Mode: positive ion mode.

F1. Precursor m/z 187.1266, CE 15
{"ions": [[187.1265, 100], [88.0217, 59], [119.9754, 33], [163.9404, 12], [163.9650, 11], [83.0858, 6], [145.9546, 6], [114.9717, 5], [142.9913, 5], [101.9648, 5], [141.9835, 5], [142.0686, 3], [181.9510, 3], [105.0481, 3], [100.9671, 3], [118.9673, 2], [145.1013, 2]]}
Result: Best ion formula, uncertain: C9H19N2S+. The call may need more than this one scan.
Structure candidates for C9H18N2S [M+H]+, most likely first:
- 3-cyclohexyl-1,1-dimethylthiourea, CN(C)C(=S)NC1CCCCC1, p=0.52
- not listed, p=0.48

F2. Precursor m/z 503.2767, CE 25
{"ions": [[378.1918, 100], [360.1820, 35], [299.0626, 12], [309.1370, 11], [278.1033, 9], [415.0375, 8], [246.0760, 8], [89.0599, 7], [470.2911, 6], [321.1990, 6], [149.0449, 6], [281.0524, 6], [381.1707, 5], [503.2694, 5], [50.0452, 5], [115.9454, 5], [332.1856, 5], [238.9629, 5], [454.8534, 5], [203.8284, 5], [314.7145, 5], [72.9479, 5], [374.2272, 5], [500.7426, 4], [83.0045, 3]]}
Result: Fragments with one fitting formula: 149.0449 C5H9O5+, 89.0599 C4H9O2+.

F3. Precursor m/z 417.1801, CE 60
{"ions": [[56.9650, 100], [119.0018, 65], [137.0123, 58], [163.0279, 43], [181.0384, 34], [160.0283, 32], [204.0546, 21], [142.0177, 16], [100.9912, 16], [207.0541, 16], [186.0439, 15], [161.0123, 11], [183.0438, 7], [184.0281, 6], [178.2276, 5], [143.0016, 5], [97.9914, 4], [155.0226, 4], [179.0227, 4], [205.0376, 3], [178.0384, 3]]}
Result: Reads as calcium adduct ion (CaC18H33O8+).

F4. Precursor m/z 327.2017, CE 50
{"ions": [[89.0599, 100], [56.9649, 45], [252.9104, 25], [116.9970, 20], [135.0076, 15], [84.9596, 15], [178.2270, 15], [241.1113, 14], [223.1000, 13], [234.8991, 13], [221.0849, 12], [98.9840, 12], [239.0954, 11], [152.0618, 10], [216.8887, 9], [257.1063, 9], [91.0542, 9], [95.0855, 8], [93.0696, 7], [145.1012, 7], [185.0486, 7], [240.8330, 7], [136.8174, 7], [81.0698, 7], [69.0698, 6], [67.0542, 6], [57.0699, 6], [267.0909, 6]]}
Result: Tentatively heptaethylene glycol, OCCOCCOCCOCCOCCOCCOCCO (C14H30O8, [M+H]+). Some main peaks are unassigned, so the spectrum may be mixed.

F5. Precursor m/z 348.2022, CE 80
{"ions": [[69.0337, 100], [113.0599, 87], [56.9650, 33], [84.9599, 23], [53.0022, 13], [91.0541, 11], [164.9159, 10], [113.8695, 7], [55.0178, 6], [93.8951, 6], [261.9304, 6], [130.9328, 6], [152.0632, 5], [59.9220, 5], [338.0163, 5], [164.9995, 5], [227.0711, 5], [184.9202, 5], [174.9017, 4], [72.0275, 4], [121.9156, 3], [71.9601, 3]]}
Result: Best ion formula, uncertain: C16H30NO7+.

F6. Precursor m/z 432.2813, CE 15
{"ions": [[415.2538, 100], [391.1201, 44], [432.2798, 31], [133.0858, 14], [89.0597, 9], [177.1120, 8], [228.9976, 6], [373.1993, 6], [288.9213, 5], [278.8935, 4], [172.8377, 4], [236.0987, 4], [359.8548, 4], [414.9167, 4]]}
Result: Likely Nonaethylene glycol, OCCOCCOCCOCCOCCOCCOCCOCCOCCO (C18H38O10, [M+NH4]+). Likely class: Organooxygen compounds. This scan alone may not settle the call.
Structure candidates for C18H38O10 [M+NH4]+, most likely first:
- Nonaethylene glycol, OCCOCCOCCOCCOCCOCCOCCOCCOCCO, p=0.71
- not listed, p=0.29

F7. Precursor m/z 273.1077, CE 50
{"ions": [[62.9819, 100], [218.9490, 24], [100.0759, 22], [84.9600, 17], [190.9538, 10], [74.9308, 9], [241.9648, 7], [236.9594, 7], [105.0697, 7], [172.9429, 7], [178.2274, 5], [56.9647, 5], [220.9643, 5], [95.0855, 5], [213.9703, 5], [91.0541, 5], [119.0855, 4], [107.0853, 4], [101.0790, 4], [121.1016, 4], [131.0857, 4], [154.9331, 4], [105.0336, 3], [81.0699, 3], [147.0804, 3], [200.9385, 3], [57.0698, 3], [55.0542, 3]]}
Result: Fragments with one fitting formula: 105.0697 C8H9+, 100.0759 C5H10NO+.

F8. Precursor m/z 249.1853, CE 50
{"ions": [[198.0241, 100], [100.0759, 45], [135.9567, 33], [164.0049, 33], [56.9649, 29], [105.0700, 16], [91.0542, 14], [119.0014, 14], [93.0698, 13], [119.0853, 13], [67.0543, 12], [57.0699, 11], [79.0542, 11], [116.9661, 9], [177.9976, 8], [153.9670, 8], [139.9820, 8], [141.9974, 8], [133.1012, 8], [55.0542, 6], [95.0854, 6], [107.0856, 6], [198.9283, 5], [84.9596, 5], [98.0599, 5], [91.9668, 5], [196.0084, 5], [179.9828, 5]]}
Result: Best ion formula, uncertain: C16H25O2+. Some main peaks are unassigned, so the spectrum may be mixed.

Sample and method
Source given for the study: Homo sapiens
Data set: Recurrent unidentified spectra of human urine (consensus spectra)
